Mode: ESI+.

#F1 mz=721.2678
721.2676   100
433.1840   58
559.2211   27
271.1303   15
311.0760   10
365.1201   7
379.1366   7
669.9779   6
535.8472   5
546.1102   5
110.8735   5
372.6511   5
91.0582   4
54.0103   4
Ion formula probably C33H46NaO16+. RT 4.8 min.
Fragment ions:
721.2676 precursor
379.1366 C17H24NaO8+
365.1201 C16H22NaO8+
311.0760 C14H15O8+
271.1303 C15H20NaO3+

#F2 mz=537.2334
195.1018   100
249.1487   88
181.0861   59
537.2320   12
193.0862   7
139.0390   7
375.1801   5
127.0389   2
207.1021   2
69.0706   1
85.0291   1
Ion formula probably C27H37O11+. RT 4.8 min.
Fragment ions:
537.2320 precursor
375.1801 C21H27O6+
249.1487 C15H21O3+
195.1018 C11H15O3+
193.0862 C11H13O3+
181.0861 C10H13O3+
139.0390 C7H7O3+

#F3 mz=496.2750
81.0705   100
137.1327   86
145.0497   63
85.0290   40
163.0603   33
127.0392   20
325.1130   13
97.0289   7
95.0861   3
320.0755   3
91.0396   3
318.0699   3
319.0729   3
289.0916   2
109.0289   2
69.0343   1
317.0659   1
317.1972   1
[M+NH4]+ of C22H38O11; a weak lead is Jasminoside N, CC(C)=CCCC(C)=CCOC1OC(COC2OC(CO)C(O)C(O)C2O)C(O)C(O)C1O or something close to it. Likely class: Prenol lipids. RT 4.9 min.
Ranked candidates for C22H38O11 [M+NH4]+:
Jasminoside N, CC(C)=CCCC(C)=CCOC1OC(COC2OC(CO)C(O)C(O)C2O)C(O)C(O)C1O (12%)
C=CC(C)(CCC=C(C)C)OC1OC(CO)C(OC2OC(CO)C(O)C(O)C2O)C(O)C1O (9%)
CC(C)=CCCC(C)=CCOC1OC(CO)C(OC2OC(CO)C(O)C(O)C2O)C(O)C1O (6%)
C=CC(C)(CCC=C(C)C)OC1OC(COC2OC(CO)C(O)C(O)C2O)C(O)C(O)C1O (in silico) (3%)
none of these (70%)
Fragment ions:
325.1130 C12H21O10+
163.0603 C6H11O5+
145.0497 C6H9O4+
137.1327 C10H17+
127.0392 C6H7O3+
97.0289 C5H5O2+
85.0290 C4H5O2+
81.0705 C6H9+

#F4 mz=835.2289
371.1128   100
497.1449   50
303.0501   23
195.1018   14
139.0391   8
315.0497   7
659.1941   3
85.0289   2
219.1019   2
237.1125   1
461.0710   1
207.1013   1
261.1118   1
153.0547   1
Likely formula C36H44O21 ([M+Na]+, ion C36H44NaO21+). A better scan would help confirm this. RT 4.9 min.
Ranked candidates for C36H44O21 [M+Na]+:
COc1cc(O)c2c(=O)c(OC3OC(COC4OC(C)C(OC(C)=O)C(OC5OC(C)C(O)C(O)C5O)C4O)C(O)C(O)C3O)c(-c3ccc(O)c(O)c3)oc2c1 (14%)
none of these (86%)
Fragment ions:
371.1128 C20H19O7+
315.0497 C16H11O7+
303.0501 C15H11O7+
195.1018 C11H15O3+
139.0391 C7H7O3+

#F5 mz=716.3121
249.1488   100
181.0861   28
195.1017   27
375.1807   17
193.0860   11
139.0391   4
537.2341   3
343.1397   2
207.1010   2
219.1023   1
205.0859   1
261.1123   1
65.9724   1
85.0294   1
Ion formula probably C33H50NO16+. This ion alone may not settle the call. RT 4.8 min.
Fragment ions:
375.1807 C21H27O6+
249.1488 C15H21O3+
195.1017 C11H15O3+
193.0860 C11H13O3+
181.0861 C10H13O3+
139.0391 C7H7O3+

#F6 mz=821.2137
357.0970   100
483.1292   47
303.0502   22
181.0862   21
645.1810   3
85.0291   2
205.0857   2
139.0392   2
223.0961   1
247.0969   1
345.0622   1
Ion formula probably C37H41O21+. RT 4.7 min.
Fragment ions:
483.1292 C25H23O10+
357.0970 C19H17O7+
303.0502 C15H11O7+
181.0862 C10H13O3+

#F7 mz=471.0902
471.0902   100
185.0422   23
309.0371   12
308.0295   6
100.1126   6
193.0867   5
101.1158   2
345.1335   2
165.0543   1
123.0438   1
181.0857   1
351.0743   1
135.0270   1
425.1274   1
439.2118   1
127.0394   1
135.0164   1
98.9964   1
[M+Na]+ of C21H20O11; a weak lead is Kaempferol-3-O-glucoside, O=c1c(OC2OC(CO)C(O)C(O)C2O)c(-c2ccc(O)cc2)oc2cc(O)cc(O)c12 or something close to it. Likely class: Flavonoids. RT 4.7 min.
Ranked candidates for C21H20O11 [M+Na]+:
Kaempferol-3-O-glucoside, O=c1c(OC2OC(CO)C(O)C(O)C2O)c(-c2ccc(O)cc2)oc2cc(O)cc(O)c12 (63%)
kaempferol 3-O-glucofuranoside, O=c1c(OC2OC(C(O)CO)C(O)C2O)c(-c2ccc(O)cc2)oc2cc(O)cc(O)c12 (5%)
none of these (32%)
Fragment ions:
471.0902 precursor
309.0371 C15H10NaO6+
308.0295 C15H9NaO6+•
193.0867 C11H13O3+
185.0422 C6H10NaO5+
181.0857 C10H13O3+
165.0543 C9H9O3+
123.0438 C7H7O2+

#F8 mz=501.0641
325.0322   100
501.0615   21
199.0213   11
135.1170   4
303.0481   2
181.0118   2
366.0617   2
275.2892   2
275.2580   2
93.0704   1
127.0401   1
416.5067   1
[M+Na]+ of C21H18O13; probably Quercetin-3-O-glucuronide, O=C(O)C1OC(Oc2c(-c3ccc(O)c(O)c3)oc3cc(O)cc(O)c3c2=O)C(O)C(O)C1O or a near isomer. Likely class: Flavonoids. RT 4.8 min.
Ranked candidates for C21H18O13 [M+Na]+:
Quercetin-3-O-glucuronide, O=C(O)C1OC(Oc2c(-c3ccc(O)c(O)c3)oc3cc(O)cc(O)c3c2=O)C(O)C(O)C1O (83%)
none of these (17%)
Fragment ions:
501.0615 precursor
325.0322 C15H10NaO7+
199.0213 C6H8NaO6+

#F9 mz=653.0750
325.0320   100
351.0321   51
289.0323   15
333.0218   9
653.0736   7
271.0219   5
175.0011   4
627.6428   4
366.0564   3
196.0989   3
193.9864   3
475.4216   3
[M+Na]+ of C28H22O17; a weak lead is O=C(OC1C(Oc2c(-c3ccc(O)c(O)c3)oc3cc(O)cc(O)c3c2=O)OC(C(=O)O)C(O)C1O)c1cc(O)c(O)c(O)c1 or something close to it. Likely class: Flavonoids. RT 4.7 min.
Ranked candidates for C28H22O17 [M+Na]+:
O=C(OC1C(Oc2c(-c3ccc(O)c(O)c3)oc3cc(O)cc(O)c3c2=O)OC(C(=O)O)C(O)C1O)c1cc(O)c(O)c(O)c1 (13%)
none of these (87%)
Fragment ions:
653.0736 precursor
351.0321 C13H12NaO10+
333.0218 C13H10NaO9+
325.0320 C15H10NaO7+
289.0323 C12H10NaO7+
271.0219 C12H8NaO6+
175.0011 C7H4NaO4+

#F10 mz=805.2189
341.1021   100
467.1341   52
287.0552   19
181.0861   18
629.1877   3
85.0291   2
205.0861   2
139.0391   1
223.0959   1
Likely formula C37H40O20 ([M+H]+, ion C37H41O20+). RT 4.8 min.
Fragment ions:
467.1341 C25H23O9+
341.1021 C19H17O6+
287.0552 C15H11O6+
181.0861 C10H13O3+

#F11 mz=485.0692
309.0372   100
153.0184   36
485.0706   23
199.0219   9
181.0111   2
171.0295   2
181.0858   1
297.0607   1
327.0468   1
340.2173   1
[M+Na]+ of C21H18O12; a weak lead is Kaempferol 3-glucuronide, O=C(O)C1OC(Oc2c(-c3ccc(O)cc3)oc3cc(O)cc(O)c3c2=O)C(O)C(O)C1O or something close to it. RT 4.9 min.
Fragment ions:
485.0706 precursor
309.0372 C15H10NaO6+
199.0219 C6H8NaO6+
153.0184 C7H5O4+

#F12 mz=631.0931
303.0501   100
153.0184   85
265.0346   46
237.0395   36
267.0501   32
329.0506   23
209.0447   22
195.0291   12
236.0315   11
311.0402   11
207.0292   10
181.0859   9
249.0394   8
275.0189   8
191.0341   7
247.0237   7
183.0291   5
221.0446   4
[M+H]+ of C28H22O17; a weak lead is O=C(OC1C(Oc2c(-c3ccc(O)c(O)c3)oc3cc(O)cc(O)c3c2=O)OC(C(=O)O)C(O)C1O)c1cc(O)c(O)c(O)c1 or something close to it. Likely class: Flavonoids. RT 4.9 min.
Ranked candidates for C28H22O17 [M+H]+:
O=C(OC1C(Oc2c(-c3ccc(O)c(O)c3)oc3cc(O)cc(O)c3c2=O)OC(C(=O)O)C(O)C1O)c1cc(O)c(O)c(O)c1 (35%)
none of these (65%)
Fragment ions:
329.0506 C13H13O10+
311.0402 C13H11O9+
303.0501 C15H11O7+
275.0189 C13H7O7+
267.0501 C12H11O7+
265.0346 C12H9O7+
249.0394 C12H9O6+
247.0237 C12H7O6+
237.0395 C11H9O6+
236.0315 C11H8O6+•
209.0447 C10H9O5+
207.0292 C10H7O5+
195.0291 C9H7O5+
191.0341 C10H7O4+
183.0291 C8H7O5+
181.0859 C10H13O3+
153.0184 C7H5O4+

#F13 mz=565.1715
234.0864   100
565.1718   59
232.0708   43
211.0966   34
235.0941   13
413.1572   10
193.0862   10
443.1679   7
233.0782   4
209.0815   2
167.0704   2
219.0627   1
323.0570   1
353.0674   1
Likely formula C25H34O11S ([M+Na]+, ion C25H34NaO11S+). RT 4.9 min.
Fragment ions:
565.1718 precursor
443.1679 C22H28NaO8+
413.1572 C21H26NaO7+
235.0941 C11H16NaO4+
234.0864 C11H15NaO4+•
232.0708 C11H13NaO4+•
211.0966 C11H15O4+
193.0862 C11H13O3+

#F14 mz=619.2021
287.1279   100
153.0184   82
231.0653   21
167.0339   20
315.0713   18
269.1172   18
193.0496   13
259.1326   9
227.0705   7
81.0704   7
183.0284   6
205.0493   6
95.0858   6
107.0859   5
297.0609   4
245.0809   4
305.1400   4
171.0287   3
Ion formula probably C30H35O14+. RT 4.9 min.
Fragment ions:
315.0713 C13H15O9+
297.0609 C13H13O8+
287.1279 C17H19O4+
269.1172 C17H17O3+
259.1326 C16H19O3+
245.0809 C14H13O4+
231.0653 C13H11O4+
227.0705 C14H11O3+
205.0493 C11H9O4+
193.0496 C10H9O4+
183.0284 C8H7O5+
167.0339 C8H7O4+
153.0184 C7H5O4+
107.0859 C8H11+
95.0858 C7H11+
81.0704 C6H9+

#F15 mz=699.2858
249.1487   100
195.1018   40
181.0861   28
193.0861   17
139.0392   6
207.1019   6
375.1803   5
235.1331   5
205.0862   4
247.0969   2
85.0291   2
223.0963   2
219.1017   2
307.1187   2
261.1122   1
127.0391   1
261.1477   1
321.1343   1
Candidate ion formulas, none certain: C33H47O16+ (100% of fragment height). The first would be C33H46O16 as [M+H]+. Under C33H47O16+: peaks explained: 375.1803 C21H27O6+, 249.1487 C15H21O3+, 235.1331 C14H19O3+, 207.1019 C12H15O3+, 195.1018 C11H15O3+, 193.0861 C11H13O3+, 181.0861 C10H13O3+, 139.0392 C7H7O3+. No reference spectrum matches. RT 4.9 min.

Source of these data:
Species: Melaleuca alternifolia
Acquired on: Orbitrap Fusion
Study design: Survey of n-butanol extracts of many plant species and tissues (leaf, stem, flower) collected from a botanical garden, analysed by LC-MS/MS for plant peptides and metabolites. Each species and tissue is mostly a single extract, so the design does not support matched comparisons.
Material: leaf
Setting: botanical garden, adult live plants
Project: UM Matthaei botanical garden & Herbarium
